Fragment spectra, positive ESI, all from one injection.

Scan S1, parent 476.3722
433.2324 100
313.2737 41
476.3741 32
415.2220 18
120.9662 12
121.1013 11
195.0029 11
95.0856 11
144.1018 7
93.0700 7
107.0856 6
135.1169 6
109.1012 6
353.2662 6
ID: Ion formula probably C29H50NO4+. Some main peaks are unassigned, so the spectrum may be mixed. Observed at 1095 s.

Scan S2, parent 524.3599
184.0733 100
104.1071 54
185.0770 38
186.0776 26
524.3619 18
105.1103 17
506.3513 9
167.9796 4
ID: Ion formula C26H53NO7P+; adduct and structure open. What was isolated is the M+2 isotope of that ion. Observed at 1120 s.

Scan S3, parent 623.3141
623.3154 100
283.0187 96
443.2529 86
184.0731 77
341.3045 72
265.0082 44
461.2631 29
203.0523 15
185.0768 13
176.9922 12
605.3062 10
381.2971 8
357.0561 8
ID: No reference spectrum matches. Formula: undetermined. Precursor loses H2O to 605.3062, C6H10O5 to 461.2631, C6H12O6 to 443.2529. Observed at 1162 s.

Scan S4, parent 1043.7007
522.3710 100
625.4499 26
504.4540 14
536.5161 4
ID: Ion formula C52H105N2O14P2+; adduct and structure open. This scan alone may not settle the call. Some main peaks are unassigned, so the spectrum may be mixed. Observed at 1131 s.

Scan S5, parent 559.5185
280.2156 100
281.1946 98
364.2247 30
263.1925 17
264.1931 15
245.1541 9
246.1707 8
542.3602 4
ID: Ion formula probably C36H67N2O2+. Another ion of the same compound would help confirm this. Some main peaks are unassigned, so the spectrum may be mixed. Observed at 1224 s.

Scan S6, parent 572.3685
184.0731 100 C5H15NO4P+
104.1070 52 C5H14NO+
572.3712 14 C30H55NO7P+ precursor
554.3597 9 C30H53NO6P+
ID: Tentatively the lipid LPC 22:4 (C30H54NO7P, [M+H]+). Observed at 1137 s.

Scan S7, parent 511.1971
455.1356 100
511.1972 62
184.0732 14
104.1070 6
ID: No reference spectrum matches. Formula: undetermined. Precursor loses C4H8 to 455.1356. Small ions: 104.1070 C5H14NO+. Observed at 1200 s.

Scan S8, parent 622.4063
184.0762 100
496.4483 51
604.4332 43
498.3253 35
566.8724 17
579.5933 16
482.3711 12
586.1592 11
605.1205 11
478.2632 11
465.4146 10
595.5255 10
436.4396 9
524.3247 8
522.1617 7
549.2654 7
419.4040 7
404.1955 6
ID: Tentatively the lipid PC 23:1;O (C31H60NO9P, [M+H]+). Observed at 1173 s.

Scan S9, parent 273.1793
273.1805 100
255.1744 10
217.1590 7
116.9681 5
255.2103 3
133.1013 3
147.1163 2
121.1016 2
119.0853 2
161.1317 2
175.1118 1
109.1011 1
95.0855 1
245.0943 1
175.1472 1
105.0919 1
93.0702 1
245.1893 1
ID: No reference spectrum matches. Formula: undetermined. Small ions: 109.1011 C8H13+, 95.0855 C7H11+, 93.0702 C7H9+. Observed at 1153 s.

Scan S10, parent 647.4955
280.1516 100 C13H23NNaO4+
647.4968 28 C36H68N2NaO6+ precursor
350.2298 13 C18H33NNaO4+
318.2402 12 C18H33NNaO2+
184.0731 11
206.1150 6 C10H17NNaO2+
194.1150 6 C9H17NNaO2+
ID: Likely formula C36H68N2O6 ([M+Na]+, ion C36H68N2NaO6+). Observed at 1212 s.

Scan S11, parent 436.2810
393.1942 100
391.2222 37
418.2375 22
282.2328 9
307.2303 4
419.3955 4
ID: Ion formula C21H43NO6P+; adduct and structure open. This scan alone may not settle the call. Some main peaks are unassigned, so the spectrum may be mixed. Observed at 1116 s.

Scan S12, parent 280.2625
280.2634 100 C18H34NO+ precursor
263.2371 96 C18H31O+
245.2263 70 C18H29+
109.1013 19 C8H13+
95.0856 18 C7H11+
123.1169 14 C9H15+
165.1638 11 C12H21+
149.1326 10 C11H17+
135.1169 10 C10H15+
114.0914 10 C6H12NO+
128.1070 10 C7H14NO+
163.1481 9 C12H19+
161.1325 9
97.1013 9 C7H13+
179.1795 9 C13H23+
151.1482 9 C11H19+
137.1325 9 C10H17+
147.1169 9 C11H15+
ID: Tentatively the lipid FA 18:2 amide (C18H33NO, [M+H]+). Observed at 1226 s.

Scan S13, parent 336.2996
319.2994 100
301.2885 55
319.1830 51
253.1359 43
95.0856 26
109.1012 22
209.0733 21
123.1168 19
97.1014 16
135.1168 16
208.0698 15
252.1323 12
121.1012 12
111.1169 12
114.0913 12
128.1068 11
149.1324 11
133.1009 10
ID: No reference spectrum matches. Formula: undetermined. Small ions: 149.1324 C11H17+, 135.1168 C10H15+, 133.1009 C10H13+, 123.1168 C9H15+, 121.1012 C9H13+, 114.0913 C6H12NO+, 111.1169 C8H15+, 109.1012 C8H13+, 97.1014 C7H13+, 95.0856 C7H11+. Observed at 1139 s.

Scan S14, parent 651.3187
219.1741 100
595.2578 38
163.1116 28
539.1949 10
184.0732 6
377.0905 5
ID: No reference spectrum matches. Formula: undetermined. Precursor loses C4H8 to 595.2578. Small ions: 163.1116 C11H15O+. Observed at 1160 s.

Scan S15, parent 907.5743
454.2707 100 C24H41NO5P+
889.5002 22
848.4874 18
436.2436 15
864.6355 10
871.5840 8
313.2809 7
845.6497 7
784.6754 6
821.2168 5
849.8450 4
605.4482 4 C33H67O5P2+
ID: Tentatively the lipid PE O-16:0 (C21H44NO7P, [2M+H]+). Another ion of the same compound would help confirm this. Observed at 1119 s.

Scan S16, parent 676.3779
491.4079 100 C31H55O4+
589.4368 17
658.3621 15
620.4044 13
349.2608 5
633.4644 5
184.0172 4
535.3676 4
640.1566 4
ID: Ion formula probably C33H59NO11P+. This scan alone may not settle the call. Observed at 1260 s.

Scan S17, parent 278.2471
278.2474 100 C18H32NO+ precursor
261.2209 43 C18H29O+
243.2105 19 C18H27+
260.2370 10 C18H30N+
219.2103 9 C16H27+
123.1167 5 C9H15+
95.0855 4 C7H11+
109.1011 4 C8H13+
149.1323 4 C11H17+
135.1167 4 C10H15+
177.1636 4 C13H21+
121.1011 4 C9H13+
163.1481 4 C12H19+
233.2262 4 C17H29+
137.1323 4 C10H17+
173.1322 3
161.1321 2 C12H17+
107.0858 2 C8H11+
ID: Tentatively the lipid FA 18:3 amide (C18H31NO, [M+H]+). Observed at 1268 s.

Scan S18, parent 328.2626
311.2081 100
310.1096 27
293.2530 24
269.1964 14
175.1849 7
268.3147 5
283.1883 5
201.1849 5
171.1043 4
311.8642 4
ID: Ion formula probably C22H34NO+. This scan alone may not settle the call. Some main peaks are unassigned, so the spectrum may be mixed. Observed at 1208 s.

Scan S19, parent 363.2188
345.2093 100 C21H30ClN2+
204.0573 74 C12H11ClN+
222.0678 73 C12H13ClNO+
142.1590 21 C9H20N+
177.0465 13 C11H10Cl+
179.0621 11 C11H12Cl+
328.1826 10 C21H27ClN+
221.0837 7 C12H14ClN2+
166.0418 7 C9H9ClN+
205.0413 6 C12H10ClO+
125.0151 6 C7H6Cl+
194.0730 5 C11H13ClN+
363.2228 5 C21H32ClN2O+ precursor
ID: Likely formula C21H31ClN2O ([M+H]+, ion C21H32ClN2O+). Observed at 1175 s.

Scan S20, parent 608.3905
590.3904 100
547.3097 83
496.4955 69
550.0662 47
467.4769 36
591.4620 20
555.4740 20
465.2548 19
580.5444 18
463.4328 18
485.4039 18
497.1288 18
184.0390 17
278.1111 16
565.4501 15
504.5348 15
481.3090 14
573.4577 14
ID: Ion formula C30H59NO9P+; adduct and structure open. This scan alone may not settle the call. Some main peaks are unassigned, so the spectrum may be mixed. Observed at 1177 s.

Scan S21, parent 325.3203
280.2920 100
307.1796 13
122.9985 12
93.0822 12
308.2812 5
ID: Ion formula probably C20H41N2O+. Another ion of the same compound would help confirm this. Some main peaks are unassigned, so the spectrum may be mixed. Observed at 1291 s.

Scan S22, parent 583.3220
155.0101 100 C3H8O5P+
341.3040 59 C21H41O3+
498.2557 32
437.2032 21
98.9842 20 H4O4P+
184.0736 15 C9H12O4+•
442.3282 13
109.1009 9 C8H13+
123.1164 7 C9H15+
522.1584 6
104.1067 6
103.0387 5 C4H7O3+
315.2993 5
547.7511 5
106.8510 5
204.2530 5
153.1887 5
561.1097 5
ID: Ion formula probably C27H52O11P+. Observed at 1122 s.

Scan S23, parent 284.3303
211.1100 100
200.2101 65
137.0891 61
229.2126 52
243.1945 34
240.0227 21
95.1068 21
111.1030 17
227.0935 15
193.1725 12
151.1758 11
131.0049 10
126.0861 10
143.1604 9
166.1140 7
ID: Ion formula probably C19H42N+. Observed at 1159 s.

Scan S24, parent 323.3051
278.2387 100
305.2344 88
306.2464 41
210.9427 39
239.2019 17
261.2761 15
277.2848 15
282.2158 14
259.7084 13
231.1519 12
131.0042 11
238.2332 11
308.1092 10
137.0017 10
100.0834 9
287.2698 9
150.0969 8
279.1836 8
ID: Ion formula probably C20H39N2O+. This scan alone may not settle the call. Some main peaks are unassigned, so the spectrum may be mixed. Observed at 1165 s.

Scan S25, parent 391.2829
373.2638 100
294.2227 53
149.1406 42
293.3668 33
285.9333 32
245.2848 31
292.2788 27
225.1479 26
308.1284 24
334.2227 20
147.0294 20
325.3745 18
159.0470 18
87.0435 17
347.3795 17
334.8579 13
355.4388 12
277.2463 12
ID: Ion formula probably C24H39O4+. Observed at 1272 s.

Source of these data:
Organism or sample type: Mus musculus
Acquired on: LTQ Orbitrap Velos
Run details: treatment: West Nile virus E218A mutant; extract: MPLEx chloroform/methanol, lipid phase; material: brain cortex; time: 2 days; strain: C57BL/6J; method: LC-MS/MS lipidomics, positive mode, C18 150 mm
Title: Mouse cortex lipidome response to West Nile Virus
Tags: omics, lipidomics, WNV
